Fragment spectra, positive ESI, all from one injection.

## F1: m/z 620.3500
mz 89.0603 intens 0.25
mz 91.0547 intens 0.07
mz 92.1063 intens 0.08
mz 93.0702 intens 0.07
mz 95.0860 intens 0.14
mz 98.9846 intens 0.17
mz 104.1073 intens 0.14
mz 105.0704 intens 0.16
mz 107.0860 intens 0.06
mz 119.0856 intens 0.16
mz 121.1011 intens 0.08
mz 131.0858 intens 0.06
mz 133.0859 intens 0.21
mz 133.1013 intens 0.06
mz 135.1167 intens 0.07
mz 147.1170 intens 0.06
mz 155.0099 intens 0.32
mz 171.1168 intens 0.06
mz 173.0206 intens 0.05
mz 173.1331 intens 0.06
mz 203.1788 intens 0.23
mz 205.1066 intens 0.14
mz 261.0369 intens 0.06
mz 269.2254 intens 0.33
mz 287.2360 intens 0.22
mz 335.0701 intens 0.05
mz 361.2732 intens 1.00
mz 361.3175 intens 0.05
Small ions: 173.1331 C13H17+, 171.1168 C13H15+, 147.1170 C11H15+, 135.1167 C10H15+, 133.1013 C10H13+, 131.0858 C10H11+, 121.1011 C9H13+, 119.0856 C9H11+, 107.0860 C8H11+, 105.0704 C8H9+, 104.1073 C5H14NO+, 95.0860 C7H11+, 93.0702 C7H9+, 91.0547 C7H7+, 89.0603 C4H9O2+. Formula: undetermined. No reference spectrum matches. tR 14.0 min.

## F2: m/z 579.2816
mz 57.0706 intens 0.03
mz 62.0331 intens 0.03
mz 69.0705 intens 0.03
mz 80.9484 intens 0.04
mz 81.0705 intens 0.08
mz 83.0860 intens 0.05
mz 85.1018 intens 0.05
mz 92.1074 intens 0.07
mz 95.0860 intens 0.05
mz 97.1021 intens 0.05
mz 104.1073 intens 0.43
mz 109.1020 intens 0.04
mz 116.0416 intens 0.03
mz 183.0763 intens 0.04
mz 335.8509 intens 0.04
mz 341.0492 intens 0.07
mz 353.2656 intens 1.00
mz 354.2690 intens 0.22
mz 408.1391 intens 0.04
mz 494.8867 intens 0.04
Small ions: 104.1073 C5H14NO+, 85.1018 C6H13+, 83.0860 C6H11+, 81.0705 C6H9+. Formula: undetermined. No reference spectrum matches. tR 13.7 min.

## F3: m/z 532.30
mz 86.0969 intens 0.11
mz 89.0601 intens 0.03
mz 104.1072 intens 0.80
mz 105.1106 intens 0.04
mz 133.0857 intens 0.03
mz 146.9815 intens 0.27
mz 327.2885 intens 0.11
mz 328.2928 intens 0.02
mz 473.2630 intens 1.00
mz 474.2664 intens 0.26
Small ions: 104.1072 C5H14NO+, 86.0969 C5H12N+. Formula: undetermined. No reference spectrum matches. tR 13.8 min.

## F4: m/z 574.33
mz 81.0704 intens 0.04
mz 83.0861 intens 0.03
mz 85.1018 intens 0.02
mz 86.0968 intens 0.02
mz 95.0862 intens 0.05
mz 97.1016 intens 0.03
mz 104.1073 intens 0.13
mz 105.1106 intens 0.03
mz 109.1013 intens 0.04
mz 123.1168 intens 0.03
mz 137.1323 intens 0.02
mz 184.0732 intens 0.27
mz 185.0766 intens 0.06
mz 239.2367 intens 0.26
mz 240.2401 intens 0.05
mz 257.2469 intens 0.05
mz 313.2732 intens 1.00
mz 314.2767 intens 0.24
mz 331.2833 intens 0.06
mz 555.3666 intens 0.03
Small ions: 104.1073 C5H14NO+. Formula: undetermined. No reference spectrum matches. tR 13.7 min.

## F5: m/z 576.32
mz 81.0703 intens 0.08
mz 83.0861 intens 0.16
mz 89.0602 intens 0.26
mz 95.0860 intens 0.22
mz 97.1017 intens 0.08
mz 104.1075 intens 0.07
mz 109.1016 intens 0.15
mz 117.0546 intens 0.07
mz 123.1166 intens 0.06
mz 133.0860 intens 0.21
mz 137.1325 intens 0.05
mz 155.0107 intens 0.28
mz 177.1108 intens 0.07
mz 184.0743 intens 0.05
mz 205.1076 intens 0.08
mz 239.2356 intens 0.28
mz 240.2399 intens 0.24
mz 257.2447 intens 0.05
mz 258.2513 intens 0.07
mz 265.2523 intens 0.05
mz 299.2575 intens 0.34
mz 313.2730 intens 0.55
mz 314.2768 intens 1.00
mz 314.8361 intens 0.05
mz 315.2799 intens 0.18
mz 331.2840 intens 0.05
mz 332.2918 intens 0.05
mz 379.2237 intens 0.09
Small ions: 133.0860 C6H13O3+, 123.1166 C9H15+, 117.0546 C5H9O3+, 109.1016 C8H13+, 104.1075 C5H14NO+, 97.1017 C7H13+, 95.0860 C7H11+, 89.0602 C4H9O2+, 83.0861 C6H11+, 81.0703 C6H9+. Formula: undetermined. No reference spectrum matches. tR 13.7 min.

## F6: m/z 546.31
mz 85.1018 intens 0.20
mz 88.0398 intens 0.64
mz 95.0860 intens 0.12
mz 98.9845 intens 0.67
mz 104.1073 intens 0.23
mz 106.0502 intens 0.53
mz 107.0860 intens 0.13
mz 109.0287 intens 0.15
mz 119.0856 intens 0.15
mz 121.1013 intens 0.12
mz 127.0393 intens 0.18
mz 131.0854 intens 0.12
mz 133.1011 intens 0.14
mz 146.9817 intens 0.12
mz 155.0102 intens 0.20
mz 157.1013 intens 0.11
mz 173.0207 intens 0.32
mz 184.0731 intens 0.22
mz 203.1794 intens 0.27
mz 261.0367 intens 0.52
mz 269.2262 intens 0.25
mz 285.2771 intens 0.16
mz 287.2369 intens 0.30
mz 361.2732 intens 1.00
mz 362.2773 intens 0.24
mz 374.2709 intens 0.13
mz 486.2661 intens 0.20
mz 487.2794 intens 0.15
Small ions: 157.1013 C12H13+, 133.1011 C10H13+, 131.0854 C10H11+, 127.0393 C6H7O3+, 121.1013 C9H13+, 119.0856 C9H11+, 109.0287 C6H5O2+, 107.0860 C8H11+, 106.0502 C3H8NO3+, 104.1073 C5H14NO+, 95.0860 C7H11+, 88.0398 C3H6NO2+, 85.1018 C6H13+. Formula: undetermined. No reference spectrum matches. tR 13.8 min.

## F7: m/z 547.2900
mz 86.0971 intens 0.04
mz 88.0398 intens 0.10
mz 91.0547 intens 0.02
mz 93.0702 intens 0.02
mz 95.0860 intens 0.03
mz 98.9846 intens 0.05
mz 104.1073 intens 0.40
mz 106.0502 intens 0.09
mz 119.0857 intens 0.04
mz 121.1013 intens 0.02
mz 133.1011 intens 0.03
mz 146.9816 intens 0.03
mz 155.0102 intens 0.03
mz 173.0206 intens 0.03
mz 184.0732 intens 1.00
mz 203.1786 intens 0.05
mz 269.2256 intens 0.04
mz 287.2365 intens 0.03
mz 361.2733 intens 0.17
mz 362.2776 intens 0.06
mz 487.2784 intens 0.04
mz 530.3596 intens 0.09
Small ions: 106.0502 C3H8NO3+, 104.1073 C5H14NO+, 88.0398 C3H6NO2+. Formula: undetermined. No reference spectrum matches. tR 14.0 min.

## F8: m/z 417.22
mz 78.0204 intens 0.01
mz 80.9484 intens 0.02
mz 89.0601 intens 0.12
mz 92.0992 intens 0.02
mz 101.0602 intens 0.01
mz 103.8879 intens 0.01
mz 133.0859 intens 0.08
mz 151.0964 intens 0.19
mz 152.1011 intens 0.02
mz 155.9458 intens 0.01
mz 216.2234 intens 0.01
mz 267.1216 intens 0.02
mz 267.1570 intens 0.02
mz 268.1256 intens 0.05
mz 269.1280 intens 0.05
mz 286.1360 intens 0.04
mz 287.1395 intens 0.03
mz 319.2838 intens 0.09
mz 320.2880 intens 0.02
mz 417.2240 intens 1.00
Small ions: 101.0602 C5H9O2+, 89.0601 C4H9O2+. Formula: undetermined. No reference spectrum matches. tR 13.6 min.

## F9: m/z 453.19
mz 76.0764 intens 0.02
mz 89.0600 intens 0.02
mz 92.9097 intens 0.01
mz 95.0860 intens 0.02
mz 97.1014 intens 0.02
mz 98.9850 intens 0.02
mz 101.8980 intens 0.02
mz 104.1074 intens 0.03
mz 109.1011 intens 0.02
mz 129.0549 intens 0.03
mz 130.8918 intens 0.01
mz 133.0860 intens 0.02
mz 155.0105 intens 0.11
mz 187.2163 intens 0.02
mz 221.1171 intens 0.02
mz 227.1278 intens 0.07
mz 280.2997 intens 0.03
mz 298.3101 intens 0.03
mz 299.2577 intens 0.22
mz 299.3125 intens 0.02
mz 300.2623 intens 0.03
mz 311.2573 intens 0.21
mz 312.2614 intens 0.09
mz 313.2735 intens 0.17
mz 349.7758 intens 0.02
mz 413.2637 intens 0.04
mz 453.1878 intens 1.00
Small ions: 129.0549 C6H9O3+, 109.1011 C8H13+, 104.1074 C5H14NO+, 97.1014 C7H13+, 95.0860 C7H11+, 89.0600 C4H9O2+, 76.0764 C3H10NO+. Formula: undetermined. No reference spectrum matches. tR 14.0 min.

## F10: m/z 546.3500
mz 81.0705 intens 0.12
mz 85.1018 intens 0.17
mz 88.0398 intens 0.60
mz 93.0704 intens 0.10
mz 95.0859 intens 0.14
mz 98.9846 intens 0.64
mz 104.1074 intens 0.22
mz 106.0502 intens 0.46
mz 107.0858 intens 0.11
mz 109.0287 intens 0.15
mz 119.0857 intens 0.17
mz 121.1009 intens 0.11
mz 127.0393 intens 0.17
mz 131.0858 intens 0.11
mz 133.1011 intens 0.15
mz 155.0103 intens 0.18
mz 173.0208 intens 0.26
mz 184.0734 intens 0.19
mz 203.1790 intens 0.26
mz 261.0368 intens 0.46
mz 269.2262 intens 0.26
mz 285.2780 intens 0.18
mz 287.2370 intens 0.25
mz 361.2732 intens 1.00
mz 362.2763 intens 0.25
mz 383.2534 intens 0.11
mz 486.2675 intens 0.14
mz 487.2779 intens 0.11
Small ions: 133.1011 C10H13+, 131.0858 C10H11+, 127.0393 C6H7O3+, 121.1009 C9H13+, 119.0857 C9H11+, 109.0287 C6H5O2+, 107.0858 C8H11+, 106.0502 C3H8NO3+, 104.1074 C5H14NO+, 95.0859 C7H11+, 93.0704 C7H9+, 88.0398 C3H6NO2+, 85.1018 C6H13+, 81.0705 C6H9+. Formula: undetermined. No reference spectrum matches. tR 13.7 min.

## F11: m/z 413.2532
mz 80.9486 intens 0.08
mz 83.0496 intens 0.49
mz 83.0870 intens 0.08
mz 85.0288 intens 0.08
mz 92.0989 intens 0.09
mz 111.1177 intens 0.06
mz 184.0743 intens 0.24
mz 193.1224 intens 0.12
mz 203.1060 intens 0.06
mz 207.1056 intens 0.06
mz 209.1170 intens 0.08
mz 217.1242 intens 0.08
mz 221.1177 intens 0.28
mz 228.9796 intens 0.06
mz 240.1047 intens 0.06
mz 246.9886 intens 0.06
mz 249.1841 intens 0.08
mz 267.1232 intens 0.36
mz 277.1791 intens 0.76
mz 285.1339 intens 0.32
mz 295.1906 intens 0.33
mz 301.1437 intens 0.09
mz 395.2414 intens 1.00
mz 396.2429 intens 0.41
Small ions: 111.1177 C8H15+, 85.0288 C4H5O2+, 83.0496 C5H7O+. Formula: undetermined. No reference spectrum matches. tR 13.9 min.

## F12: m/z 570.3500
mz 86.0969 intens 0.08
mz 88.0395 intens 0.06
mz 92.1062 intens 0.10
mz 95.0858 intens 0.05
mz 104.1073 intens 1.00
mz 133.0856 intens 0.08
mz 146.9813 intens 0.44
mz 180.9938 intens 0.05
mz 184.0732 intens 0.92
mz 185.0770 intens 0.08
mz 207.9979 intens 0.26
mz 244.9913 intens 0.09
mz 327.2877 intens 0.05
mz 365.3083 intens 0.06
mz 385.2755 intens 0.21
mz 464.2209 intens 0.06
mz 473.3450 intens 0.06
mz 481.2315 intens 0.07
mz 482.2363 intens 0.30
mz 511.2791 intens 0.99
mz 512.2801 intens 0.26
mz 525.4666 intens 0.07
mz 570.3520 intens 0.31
Small ions: 104.1073 C5H14NO+, 88.0395 C3H6NO2+, 86.0969 C5H12N+. Formula: undetermined. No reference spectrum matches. tR 13.6 min.

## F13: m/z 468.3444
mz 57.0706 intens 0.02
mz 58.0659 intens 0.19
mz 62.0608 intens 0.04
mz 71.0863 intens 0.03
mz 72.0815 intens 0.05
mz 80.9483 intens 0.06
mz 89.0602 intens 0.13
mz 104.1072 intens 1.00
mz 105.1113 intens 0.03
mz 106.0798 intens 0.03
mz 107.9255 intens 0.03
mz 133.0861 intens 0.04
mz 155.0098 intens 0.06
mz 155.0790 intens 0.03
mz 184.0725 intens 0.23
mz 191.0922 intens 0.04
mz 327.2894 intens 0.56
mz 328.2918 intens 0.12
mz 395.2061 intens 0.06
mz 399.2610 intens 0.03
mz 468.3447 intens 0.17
Small ions: 104.1072 C5H14NO+, 89.0602 C4H9O2+, 58.0659 C3H8N+. Formula: undetermined. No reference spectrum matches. tR 13.7 min.

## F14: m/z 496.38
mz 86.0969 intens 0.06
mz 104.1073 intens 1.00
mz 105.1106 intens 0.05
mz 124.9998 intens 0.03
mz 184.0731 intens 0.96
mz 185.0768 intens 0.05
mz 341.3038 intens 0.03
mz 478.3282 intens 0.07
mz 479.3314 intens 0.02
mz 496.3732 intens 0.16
Small ions: 104.1073 C5H14NO+, 86.0969 C5H12N+. Formula: undetermined. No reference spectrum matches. tR 13.8 min.

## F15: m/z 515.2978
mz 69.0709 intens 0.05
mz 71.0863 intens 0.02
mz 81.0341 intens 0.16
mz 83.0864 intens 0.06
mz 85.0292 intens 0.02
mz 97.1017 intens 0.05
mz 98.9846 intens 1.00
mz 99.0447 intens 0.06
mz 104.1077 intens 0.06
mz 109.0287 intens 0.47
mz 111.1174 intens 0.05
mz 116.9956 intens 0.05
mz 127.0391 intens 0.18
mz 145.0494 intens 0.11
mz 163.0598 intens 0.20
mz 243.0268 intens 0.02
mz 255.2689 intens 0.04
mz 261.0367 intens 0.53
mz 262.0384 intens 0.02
Small ions: 127.0391 C6H7O3+, 111.1174 C8H15+, 109.0287 C6H5O2+, 104.1077 C5H14NO+, 99.0447 C5H7O2+, 97.1017 C7H13+, 83.0864 C6H11+, 81.0341 C5H5O+. Formula: undetermined. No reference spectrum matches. tR 14.0 min.

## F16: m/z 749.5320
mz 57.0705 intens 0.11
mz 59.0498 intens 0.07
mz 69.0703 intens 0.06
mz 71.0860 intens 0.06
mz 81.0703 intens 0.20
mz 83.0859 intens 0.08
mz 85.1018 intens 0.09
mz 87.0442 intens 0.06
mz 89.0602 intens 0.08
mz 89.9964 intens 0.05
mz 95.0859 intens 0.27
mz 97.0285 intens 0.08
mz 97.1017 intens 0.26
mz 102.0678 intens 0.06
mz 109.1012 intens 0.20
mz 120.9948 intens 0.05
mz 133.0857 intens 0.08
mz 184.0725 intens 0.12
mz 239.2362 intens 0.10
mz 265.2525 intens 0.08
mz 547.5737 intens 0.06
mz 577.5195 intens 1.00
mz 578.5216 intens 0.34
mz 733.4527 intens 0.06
Small ions: 109.1012 C8H13+, 97.1017 C7H13+, 97.0285 C5H5O2+, 95.0859 C7H11+, 89.0602 C4H9O2+, 87.0442 C4H7O2+, 85.1018 C6H13+, 83.0859 C6H11+, 81.0703 C6H9+, 71.0860 C5H11+, 69.0703 C5H9+, 59.0498 C3H7O+, 57.0705 C4H9+. Formula: undetermined. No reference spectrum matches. tR 13.6 min.

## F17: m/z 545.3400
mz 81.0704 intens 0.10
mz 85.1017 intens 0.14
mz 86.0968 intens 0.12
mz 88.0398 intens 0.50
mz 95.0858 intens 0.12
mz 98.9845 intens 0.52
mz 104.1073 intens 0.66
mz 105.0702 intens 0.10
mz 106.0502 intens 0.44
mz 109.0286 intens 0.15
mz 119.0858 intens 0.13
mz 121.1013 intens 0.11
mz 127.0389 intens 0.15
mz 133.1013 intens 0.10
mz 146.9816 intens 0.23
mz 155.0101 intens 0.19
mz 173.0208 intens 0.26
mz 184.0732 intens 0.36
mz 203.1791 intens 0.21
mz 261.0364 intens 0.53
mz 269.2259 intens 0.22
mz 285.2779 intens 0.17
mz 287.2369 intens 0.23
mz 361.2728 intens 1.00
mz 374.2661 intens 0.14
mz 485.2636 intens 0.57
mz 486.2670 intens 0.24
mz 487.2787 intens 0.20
Small ions: 133.1013 C10H13+, 121.1013 C9H13+, 119.0858 C9H11+, 109.0286 C6H5O2+, 106.0502 C3H8NO3+, 105.0702 C8H9+, 104.1073 C5H14NO+, 95.0858 C7H11+, 88.0398 C3H6NO2+, 86.0968 C5H12N+, 85.1017 C6H13+, 81.0704 C6H9+. Formula: undetermined. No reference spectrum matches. tR 14.0 min.

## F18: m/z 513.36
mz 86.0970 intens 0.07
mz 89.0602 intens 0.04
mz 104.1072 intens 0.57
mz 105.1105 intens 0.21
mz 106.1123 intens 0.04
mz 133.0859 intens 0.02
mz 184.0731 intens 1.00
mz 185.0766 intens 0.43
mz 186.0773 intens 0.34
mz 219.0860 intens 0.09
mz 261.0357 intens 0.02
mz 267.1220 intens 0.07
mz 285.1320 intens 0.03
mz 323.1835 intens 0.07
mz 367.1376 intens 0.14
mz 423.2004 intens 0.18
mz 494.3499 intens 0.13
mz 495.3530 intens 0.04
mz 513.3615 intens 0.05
Small ions: 104.1072 C5H14NO+, 86.0970 C5H12N+. Formula: undetermined. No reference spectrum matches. tR 13.8 min.

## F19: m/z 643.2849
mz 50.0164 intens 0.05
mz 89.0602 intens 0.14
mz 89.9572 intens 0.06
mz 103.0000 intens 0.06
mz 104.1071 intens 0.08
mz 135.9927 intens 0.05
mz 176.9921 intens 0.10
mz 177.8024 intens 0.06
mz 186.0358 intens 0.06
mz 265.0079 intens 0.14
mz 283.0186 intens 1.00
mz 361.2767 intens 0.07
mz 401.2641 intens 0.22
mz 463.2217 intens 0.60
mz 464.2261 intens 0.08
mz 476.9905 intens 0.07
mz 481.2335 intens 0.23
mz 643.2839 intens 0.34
Small ions: 104.1071 C5H14NO+, 89.0602 C4H9O2+. Formula: undetermined. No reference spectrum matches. tR 13.6 min.

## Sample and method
Source: Theonella swinhoei
Acquired on: Q Exactive
Preparation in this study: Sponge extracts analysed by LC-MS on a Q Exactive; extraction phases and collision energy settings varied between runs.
Study: Theonella swinhoei (white chemotype)
Accession: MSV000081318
